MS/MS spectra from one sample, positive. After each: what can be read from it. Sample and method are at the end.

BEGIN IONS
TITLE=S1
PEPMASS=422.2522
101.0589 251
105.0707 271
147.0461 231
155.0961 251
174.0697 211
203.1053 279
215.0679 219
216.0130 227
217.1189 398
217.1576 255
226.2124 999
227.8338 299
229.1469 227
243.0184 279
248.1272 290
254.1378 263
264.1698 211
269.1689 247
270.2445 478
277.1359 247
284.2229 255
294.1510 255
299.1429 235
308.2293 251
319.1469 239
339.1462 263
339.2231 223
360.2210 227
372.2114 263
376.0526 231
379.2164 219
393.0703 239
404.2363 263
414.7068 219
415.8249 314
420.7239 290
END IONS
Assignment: Tentative composition C23H36NO6+. Much of the strong signal is not assigned to this ion. tR 4.7 min.

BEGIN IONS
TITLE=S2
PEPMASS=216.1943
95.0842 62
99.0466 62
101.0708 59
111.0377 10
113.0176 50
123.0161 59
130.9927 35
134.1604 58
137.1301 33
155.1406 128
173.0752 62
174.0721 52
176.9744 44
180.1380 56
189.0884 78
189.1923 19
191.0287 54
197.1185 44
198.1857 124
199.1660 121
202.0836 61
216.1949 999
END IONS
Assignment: Ion formula C12H26NO2+; adduct and structure open. A better scan would help confirm this. tR 4.7 min.

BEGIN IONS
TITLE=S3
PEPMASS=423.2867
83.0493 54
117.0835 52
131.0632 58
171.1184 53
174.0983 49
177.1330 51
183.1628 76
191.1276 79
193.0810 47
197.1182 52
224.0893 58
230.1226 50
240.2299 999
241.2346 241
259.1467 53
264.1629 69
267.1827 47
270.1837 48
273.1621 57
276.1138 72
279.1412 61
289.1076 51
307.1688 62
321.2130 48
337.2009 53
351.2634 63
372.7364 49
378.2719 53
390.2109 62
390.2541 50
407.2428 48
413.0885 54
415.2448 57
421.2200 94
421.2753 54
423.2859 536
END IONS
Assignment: Likely CCCCCCCCCCCC(=O)NCCC[N+](C)(C)CC(O)CS(=O)(=O)[O-] or a close isomer (C20H42N2O5S, [M+H]+). Confidence 0.71. tR 4.8 min.
Possible structures for C20H42N2O5S [M+H]+ (probability): CCCCCCCCCCCC(=O)NCCC[N+](C)(C)CC(O)CS(=O)(=O)[O-]: 71%; not listed: 29%
Peaks: 423.2859 C20H43N2O5S+ (precursor); 351.2634 C20H35N2O3+ (loss of H8O2S); 337.2009 C16H33O5S+ (loss of C4H10N2); 307.1688 C13H27N2O4S+; 264.1629 C12H26NO3S+; 240.2299 C15H30NO+; 193.0810 C6H13N2O5+; 191.1276 C9H19O4+; 131.0632 C5H11N2S+; 83.0493 C5H7O+

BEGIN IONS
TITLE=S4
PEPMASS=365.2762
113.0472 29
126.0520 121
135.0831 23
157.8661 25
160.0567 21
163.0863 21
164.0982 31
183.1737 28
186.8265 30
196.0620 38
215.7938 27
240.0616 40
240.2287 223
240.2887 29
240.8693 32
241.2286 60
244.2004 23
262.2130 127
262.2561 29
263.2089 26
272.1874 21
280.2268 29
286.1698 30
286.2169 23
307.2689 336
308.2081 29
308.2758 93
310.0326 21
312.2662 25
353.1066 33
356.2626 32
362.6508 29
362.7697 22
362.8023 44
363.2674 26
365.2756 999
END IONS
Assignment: [M+Na]+ of C19H38N2O3; a weak lead is Lauramidopropyl betaine, CCCCCCCCCCCC(=O)NCCC[N+](C)(C)CC(=O)[O-] or something close to it. A better scan would help confirm this. Confidence 0.58. tR 4.8 min.
Possible structures for C19H38N2O3 [M+Na]+ (probability): Lauramidopropyl betaine, CCCCCCCCCCCC(=O)NCCC[N+](C)(C)CC(=O)[O-]: 58%; not listed: 42%
Peaks: 365.2756 C19H38N2NaO3+ (precursor); 307.2689 C17H36N2NaO+ (loss of C2H2O2); 280.2268 C17H30NO2+ (loss of C2H8NNaO); 263.2089 C14H28N2NaO+; 262.2130 C15H29NNaO+; 183.1737 C12H23O+; 126.0520 C4H9NNaO2+

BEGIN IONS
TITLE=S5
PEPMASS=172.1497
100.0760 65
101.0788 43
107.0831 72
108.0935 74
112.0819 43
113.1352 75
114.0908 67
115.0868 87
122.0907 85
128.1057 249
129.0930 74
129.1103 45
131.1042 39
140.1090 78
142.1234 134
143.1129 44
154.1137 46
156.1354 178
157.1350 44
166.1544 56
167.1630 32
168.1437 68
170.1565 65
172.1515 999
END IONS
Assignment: No formula scored well. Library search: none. tR 4.9 min.

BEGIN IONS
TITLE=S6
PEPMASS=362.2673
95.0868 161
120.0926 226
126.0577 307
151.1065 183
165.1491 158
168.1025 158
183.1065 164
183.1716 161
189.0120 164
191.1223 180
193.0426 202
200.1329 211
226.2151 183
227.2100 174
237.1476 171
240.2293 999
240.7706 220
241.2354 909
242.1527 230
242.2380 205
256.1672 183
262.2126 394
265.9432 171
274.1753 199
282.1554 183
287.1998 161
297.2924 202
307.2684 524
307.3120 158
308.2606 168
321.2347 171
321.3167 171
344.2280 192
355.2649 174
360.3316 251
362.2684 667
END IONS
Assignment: Tentative composition C22H36NO3+. Much of the strong signal is not assigned to this ion. tR 4.9 min.

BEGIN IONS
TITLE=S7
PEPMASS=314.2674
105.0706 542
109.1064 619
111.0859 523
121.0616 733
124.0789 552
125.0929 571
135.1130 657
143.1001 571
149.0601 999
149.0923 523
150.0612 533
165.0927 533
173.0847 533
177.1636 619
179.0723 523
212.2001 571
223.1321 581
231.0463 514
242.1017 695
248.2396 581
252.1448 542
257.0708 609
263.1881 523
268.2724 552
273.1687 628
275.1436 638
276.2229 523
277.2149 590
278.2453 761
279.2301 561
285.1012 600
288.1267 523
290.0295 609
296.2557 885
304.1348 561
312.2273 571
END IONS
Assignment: Ion formula C18H36NO3+; adduct and structure open. Much of the strong signal is not assigned to this ion. tR 4.9 min.

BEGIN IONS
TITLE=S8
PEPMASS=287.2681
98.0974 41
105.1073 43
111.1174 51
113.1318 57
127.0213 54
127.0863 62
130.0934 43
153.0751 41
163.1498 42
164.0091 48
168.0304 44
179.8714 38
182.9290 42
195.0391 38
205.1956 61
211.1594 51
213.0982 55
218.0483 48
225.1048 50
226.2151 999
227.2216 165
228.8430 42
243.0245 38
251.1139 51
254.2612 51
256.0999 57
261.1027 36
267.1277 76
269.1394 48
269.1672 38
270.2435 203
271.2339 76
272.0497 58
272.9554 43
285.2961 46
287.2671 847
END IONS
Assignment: C16H35N2O2+; most likely C16H34N2O2 as [M+H]+. No structure assigned. Confidence 0.78. tR 5.0 min.
Possible structures for C16H34N2O2 [M+H]+ (probability): N-[2-(2-hydroxyethylamino)ethyl]dodecanamide, CCCCCCCCCCCC(=O)NCCNCCO: 13%; N-[2-(2-aminoethoxy)ethyl]dodecanamide, CCCCCCCCCCCC(=O)NCCOCCN: 6%; CCCCN(CCO)C(=O)CCC(CCN)C(C)(C)C: 5%; not listed: 76%
Peaks: 287.2671 C16H35N2O2+ (precursor); 270.2435 C16H32NO2+ (loss of NH3); 226.2151 C14H28NO+ (loss of C2H7NO); 205.1956 C15H25+ (loss of CH10N2O2); 127.0863 C6H11N2O+; 113.1318 C8H17+; 111.1174 C8H15+

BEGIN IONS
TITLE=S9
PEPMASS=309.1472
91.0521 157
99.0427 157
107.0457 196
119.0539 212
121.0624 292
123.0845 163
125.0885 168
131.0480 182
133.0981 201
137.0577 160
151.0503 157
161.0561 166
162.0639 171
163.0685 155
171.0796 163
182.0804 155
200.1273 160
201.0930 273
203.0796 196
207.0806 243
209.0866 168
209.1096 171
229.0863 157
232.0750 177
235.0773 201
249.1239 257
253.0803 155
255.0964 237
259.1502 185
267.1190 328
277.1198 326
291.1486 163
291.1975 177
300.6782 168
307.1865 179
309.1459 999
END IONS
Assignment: Tentative composition C20H21O3+. A better scan would help confirm this. Much of the strong signal is not assigned to this ion. tR 5.0 min.

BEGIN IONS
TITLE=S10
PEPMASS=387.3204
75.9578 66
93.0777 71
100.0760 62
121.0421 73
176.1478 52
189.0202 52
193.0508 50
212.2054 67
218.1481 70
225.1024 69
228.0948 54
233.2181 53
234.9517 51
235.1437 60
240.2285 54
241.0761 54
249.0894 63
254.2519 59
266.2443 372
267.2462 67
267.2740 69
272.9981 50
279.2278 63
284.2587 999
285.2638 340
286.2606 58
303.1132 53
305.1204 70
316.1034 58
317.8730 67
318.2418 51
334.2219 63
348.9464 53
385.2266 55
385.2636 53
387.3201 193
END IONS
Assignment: Tentative composition C21H43N2O4+. Confidence 0.54. tR 5.0 min.
Peaks: 387.3201 C21H43N2O4+ (precursor); 284.2587 C17H34NO2+; 279.2278 C13H31N2O4+; 100.0760 C5H10NO+

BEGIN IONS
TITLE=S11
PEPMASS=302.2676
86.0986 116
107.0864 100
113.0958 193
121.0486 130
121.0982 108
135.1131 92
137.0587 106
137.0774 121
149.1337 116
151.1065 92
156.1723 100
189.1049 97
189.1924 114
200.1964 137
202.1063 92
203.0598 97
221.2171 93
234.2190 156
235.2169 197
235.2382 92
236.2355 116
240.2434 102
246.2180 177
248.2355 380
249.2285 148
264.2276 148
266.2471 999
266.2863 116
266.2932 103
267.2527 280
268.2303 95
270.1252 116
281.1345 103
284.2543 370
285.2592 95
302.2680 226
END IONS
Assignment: Tentative composition C17H36NO3+. tR 5.0 min.

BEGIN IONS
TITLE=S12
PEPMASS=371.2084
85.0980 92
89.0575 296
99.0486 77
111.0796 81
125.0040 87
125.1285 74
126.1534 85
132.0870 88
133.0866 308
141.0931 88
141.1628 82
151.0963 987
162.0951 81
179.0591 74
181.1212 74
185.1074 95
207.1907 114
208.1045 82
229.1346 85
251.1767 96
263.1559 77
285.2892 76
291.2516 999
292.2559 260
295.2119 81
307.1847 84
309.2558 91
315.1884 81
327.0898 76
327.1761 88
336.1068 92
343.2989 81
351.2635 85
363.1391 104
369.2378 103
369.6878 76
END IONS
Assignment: Precursor loses SO3 to 291.2516. Small ions: 141.1628 C10H21+. No formula scored well. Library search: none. tR 5.0 min.

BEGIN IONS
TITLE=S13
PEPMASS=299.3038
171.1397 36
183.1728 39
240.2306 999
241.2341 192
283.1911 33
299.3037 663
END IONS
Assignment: C18H39N2O+; most likely C18H38N2O as [M+H]+. No structure assigned. A better scan would help confirm this. Confidence 0.75. tR 5.1 min.
Possible structures for C18H39N2O [M]+ (probability): 3-(dodecanoylamino)propyl-trimethylazanium, CCCCCCCCCCCC(=O)NCCC[N+](C)(C)C: 15%; not listed: 85%
Peaks: 299.3037 C18H39N2O+ (precursor); 240.2306 C15H30NO+ (loss of C3H9N)

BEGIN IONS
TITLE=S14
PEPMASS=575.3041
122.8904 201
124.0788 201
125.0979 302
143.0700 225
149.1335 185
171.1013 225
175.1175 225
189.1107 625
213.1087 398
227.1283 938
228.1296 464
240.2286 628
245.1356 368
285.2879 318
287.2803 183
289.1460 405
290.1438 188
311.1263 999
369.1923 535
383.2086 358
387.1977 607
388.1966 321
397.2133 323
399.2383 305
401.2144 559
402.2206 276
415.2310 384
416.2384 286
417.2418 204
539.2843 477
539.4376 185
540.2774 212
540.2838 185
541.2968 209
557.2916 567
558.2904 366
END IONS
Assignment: Tentative composition C28H47O12+. This spectrum alone may not be enough to confirm it. tR 5.1 min.

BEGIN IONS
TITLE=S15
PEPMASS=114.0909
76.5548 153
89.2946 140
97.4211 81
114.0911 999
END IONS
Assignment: Ion formula C6H12NO+; adduct and structure open. A better scan would help confirm this. tR 5.1 min.

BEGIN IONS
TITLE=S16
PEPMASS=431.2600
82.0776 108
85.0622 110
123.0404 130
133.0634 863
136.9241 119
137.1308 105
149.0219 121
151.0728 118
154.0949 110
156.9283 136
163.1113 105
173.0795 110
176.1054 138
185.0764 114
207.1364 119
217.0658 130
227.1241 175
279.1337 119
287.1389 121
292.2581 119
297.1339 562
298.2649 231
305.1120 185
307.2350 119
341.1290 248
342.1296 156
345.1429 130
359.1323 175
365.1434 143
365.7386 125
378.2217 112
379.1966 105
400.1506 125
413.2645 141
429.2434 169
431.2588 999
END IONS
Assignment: Ion formula C20H40NaO8+; adduct and structure open. This ion alone may not settle the call. tR 5.1 min.

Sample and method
Organism: Homo sapiens
Mass spectrometer: maXis
Clinical group: healthy
Material: skin swab, index finger
Method: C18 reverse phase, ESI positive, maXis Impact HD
Extract: ethanol-water (1:1)
Project: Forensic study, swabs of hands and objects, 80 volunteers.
